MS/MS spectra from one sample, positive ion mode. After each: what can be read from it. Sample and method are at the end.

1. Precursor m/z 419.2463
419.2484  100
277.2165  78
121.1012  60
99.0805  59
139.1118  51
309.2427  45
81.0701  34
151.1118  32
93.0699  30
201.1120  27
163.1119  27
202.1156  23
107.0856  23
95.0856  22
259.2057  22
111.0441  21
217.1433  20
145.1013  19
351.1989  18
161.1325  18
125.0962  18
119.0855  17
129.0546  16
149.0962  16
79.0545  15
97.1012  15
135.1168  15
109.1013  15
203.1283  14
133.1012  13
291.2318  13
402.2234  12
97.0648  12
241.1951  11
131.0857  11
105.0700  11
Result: C20H36NO8+; most likely C20H32O8 as [M+NH4]+. No structure assigned. What was isolated is the M+1 isotope of that ion. Eluted at 6.8 min.

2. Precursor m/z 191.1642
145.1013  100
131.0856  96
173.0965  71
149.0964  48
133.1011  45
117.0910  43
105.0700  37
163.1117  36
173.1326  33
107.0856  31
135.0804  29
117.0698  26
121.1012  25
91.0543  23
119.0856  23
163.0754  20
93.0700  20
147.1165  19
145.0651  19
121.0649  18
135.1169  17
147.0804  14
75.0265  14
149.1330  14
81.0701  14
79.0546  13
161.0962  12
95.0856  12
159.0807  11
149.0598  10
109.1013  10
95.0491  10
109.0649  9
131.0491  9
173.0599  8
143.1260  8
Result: Peaks explained: 121.1012 C9H13+, 117.0910 C6H13O2+, 107.0856 C8H11+, 93.0700 C7H9+, 81.0701 C6H9+, 79.0546 C6H7+. C10H23O3+; most likely C10H22O3 as [M+H]+. No structure assigned. Much of the strong signal is not assigned to this ion. Eluted at 6.9 min.

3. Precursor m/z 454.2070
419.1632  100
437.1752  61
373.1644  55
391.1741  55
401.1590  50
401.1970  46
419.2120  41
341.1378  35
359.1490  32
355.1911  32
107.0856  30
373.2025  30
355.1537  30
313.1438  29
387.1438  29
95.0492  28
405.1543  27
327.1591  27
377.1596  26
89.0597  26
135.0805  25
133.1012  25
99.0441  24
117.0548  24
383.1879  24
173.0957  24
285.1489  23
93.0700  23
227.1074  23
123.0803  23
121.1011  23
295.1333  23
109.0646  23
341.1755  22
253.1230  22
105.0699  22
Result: C22H32NO9+; most likely C22H28O9 as [M+NH4]+. No structure assigned. Eluted at 6.6 min.

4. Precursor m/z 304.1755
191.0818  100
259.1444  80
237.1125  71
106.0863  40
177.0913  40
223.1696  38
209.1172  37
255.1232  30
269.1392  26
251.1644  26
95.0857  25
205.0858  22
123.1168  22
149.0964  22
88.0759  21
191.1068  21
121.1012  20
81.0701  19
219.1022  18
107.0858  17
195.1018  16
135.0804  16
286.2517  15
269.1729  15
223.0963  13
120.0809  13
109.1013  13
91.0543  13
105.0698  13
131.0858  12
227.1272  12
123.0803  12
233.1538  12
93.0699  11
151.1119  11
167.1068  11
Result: Peaks explained: 255.1232 C13H19O5+, 237.1125 C13H17O4+, 209.1172 C12H17O3+, 177.0913 C11H13O2+. Composition C14H26NO6+; not identified further. Eluted at 7.0 min.

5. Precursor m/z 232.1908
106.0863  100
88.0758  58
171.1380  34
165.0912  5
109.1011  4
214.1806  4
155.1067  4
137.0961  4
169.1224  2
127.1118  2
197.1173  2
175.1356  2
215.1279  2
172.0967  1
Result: [M+H]+ of C12H25NO3; best candidate, uncertain: N,N-bis(2-hydroxyethyl)octanamide, CCCCCCCC(=O)N(CCO)CCO. Class: Fatty Acyls. Eluted at 6.6 min.
Structure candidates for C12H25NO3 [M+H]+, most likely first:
- N,N-bis(2-hydroxyethyl)octanamide, CCCCCCCC(=O)N(CCO)CCO, p=0.61
- none of these, p=0.39

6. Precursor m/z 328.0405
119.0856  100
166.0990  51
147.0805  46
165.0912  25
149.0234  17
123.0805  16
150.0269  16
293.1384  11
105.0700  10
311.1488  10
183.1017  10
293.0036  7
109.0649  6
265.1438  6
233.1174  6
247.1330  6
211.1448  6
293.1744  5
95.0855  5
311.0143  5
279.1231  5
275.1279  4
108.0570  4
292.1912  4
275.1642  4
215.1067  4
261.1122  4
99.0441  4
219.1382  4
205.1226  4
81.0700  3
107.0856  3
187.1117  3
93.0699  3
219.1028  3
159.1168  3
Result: Formula candidates: C14H15ClNO4S+ (score 0.37, explains 75%). By mass alone: 123.0805 C8H11O+, 119.0856 C9H11+, 109.0649 C7H9O+, 105.0700 C8H9+, 95.0855 C7H11+. Eluted at 6.9 min.

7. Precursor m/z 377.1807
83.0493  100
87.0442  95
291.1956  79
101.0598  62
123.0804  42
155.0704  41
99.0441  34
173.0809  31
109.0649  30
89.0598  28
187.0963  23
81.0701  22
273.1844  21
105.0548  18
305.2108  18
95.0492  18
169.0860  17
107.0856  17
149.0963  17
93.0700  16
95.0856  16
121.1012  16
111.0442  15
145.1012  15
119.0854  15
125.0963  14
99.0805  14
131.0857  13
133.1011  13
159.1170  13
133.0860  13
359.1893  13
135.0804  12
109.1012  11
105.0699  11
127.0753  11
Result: C17H29O9+; most likely C17H28O9 as [M+H]+. No structure assigned. A better scan would help confirm this. Eluted at 7.0 min.

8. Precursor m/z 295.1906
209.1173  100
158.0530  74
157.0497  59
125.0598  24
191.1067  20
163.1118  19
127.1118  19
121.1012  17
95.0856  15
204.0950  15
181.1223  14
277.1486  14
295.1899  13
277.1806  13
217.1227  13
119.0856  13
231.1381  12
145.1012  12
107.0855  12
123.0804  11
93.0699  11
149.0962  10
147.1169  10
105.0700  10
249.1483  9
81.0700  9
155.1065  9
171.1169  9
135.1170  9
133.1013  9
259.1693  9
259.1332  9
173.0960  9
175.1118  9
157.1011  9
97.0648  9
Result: C17H27O4+; most likely C17H26O4 as [M+H]+. No structure assigned. Eluted at 6.9 min.

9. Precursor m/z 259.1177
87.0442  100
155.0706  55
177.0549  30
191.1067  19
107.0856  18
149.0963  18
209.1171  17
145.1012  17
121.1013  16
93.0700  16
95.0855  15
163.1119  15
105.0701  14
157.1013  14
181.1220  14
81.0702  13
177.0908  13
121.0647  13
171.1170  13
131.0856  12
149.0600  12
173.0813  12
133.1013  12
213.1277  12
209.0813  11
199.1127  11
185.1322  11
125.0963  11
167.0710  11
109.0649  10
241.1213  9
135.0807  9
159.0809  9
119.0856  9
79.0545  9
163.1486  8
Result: C12H19O6+; most likely C12H18O6 as [M+H]+. No structure assigned. A better scan would help confirm this. Eluted at 7.0 min.

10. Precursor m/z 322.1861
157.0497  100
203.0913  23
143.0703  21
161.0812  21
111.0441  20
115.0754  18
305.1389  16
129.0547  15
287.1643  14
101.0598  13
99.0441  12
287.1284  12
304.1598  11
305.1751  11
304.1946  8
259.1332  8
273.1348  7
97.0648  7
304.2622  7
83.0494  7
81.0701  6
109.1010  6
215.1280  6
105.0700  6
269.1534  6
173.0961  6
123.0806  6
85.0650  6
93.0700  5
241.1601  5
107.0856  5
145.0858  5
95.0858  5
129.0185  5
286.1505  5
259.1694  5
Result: C14H28NO7+; most likely C14H24O7 as [M+NH4]+. No structure assigned. Eluted at 7.0 min.

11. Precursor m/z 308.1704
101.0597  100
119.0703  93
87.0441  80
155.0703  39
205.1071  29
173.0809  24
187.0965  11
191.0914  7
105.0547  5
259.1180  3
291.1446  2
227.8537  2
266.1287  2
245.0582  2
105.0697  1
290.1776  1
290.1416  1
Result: Peaks explained: 119.0703 C5H11O3+, 101.0597 C5H9O2+, 87.0441 C4H7O2+. [M+NH4]+ of C13H22O7; best candidate, uncertain: COC(=O)CC(C)OC(=O)CC(C)OC(=O)CC(C)O. Class: Carboxylic acids and derivatives. Eluted at 6.3 min.
Structure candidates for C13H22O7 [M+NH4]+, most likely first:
- COC(=O)CC(C)OC(=O)CC(C)OC(=O)CC(C)O, p=0.51
- none of these, p=0.49

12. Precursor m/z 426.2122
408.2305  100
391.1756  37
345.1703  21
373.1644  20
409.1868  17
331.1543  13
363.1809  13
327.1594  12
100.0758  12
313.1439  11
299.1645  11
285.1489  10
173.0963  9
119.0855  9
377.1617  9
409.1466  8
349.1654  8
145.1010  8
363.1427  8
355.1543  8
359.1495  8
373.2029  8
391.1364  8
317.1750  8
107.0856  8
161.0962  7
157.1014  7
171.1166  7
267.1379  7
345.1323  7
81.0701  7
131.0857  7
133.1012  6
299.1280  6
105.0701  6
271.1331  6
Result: Peaks explained: 391.1756 C21H27O7+, 345.1703 C20H25O5+. C21H32NO8+; most likely C21H28O8 as [M+NH4]+. No structure assigned. Eluted at 6.6 min.

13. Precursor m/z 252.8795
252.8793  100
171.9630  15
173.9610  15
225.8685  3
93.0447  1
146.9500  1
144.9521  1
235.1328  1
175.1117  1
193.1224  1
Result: Reads as inorganic or metal-containing ion. Eluted at 6.3 min.

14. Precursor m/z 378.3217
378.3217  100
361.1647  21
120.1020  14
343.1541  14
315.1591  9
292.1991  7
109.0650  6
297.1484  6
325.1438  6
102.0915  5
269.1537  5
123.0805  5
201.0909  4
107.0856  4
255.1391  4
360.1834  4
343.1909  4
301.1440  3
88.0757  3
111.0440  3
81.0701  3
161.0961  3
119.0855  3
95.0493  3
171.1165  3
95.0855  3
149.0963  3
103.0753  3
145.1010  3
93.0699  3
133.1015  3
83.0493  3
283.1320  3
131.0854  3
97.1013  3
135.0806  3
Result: By mass alone: 123.0805 C8H11O+, 120.1020 C5H14NO2+, 111.0440 C6H7O2+, 109.0650 C7H9O+, 107.0856 C8H11+, 102.0915 C5H12NO+, 88.0757 C4H10NO+, 81.0701 C6H9+. Eluted at 6.9 min.

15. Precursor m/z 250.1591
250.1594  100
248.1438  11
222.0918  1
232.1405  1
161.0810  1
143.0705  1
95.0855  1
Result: Best ion formula, uncertain: C18H20N+. Eluted at 6.9 min.

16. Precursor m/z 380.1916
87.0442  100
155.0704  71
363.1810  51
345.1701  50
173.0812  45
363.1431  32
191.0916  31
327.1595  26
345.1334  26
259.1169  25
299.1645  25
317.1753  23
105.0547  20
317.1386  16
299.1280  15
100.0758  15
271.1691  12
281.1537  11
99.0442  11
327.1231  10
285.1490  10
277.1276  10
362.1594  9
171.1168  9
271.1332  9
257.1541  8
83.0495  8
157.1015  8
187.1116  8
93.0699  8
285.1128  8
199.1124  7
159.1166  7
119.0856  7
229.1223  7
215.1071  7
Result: Main product ions: 259.1169 C12H19O6+, 191.0916 C8H15O5+, 173.0812 C8H13O4+, 155.0704 C8H11O3+, 105.0547 C4H9O3+, 87.0442 C4H7O2+. [M+NH4]+ of C16H26O9; a weak lead is CC(O)CC(=O)OC(C)CC(=O)OC(C)CC(=O)OC(C)CC(=O)O or something close to it. Class: Carboxylic acids and derivatives. Eluted at 6.4 min.
Structure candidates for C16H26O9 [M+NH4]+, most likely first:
- CC(O)CC(=O)OC(C)CC(=O)OC(C)CC(=O)OC(C)CC(=O)O, p=0.41
- none of these, p=0.59

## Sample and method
Source given for the study: environmental samples
Mass spectrometer: Q Exactive
Preparation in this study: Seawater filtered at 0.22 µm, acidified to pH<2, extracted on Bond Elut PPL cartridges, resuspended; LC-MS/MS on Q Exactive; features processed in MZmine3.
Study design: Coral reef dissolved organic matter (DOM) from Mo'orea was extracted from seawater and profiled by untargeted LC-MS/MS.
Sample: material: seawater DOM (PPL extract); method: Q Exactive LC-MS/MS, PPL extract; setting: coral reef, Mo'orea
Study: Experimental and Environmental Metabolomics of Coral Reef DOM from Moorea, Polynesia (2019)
